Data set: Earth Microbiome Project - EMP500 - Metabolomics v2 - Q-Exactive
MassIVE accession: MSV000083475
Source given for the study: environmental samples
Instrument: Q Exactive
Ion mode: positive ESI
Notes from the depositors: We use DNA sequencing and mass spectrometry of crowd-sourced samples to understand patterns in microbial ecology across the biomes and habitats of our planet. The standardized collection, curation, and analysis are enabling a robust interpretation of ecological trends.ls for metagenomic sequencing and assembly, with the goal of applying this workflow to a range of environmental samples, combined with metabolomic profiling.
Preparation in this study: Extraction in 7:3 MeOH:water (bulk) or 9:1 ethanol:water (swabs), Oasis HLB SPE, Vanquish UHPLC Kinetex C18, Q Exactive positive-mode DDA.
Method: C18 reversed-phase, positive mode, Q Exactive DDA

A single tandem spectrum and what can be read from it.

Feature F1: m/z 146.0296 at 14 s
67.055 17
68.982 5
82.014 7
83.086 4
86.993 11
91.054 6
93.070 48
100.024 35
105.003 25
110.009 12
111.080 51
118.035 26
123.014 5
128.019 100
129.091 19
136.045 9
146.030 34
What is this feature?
Likely magnesium adduct ion: MgC3H8NO4+. This scan alone may not settle the call.
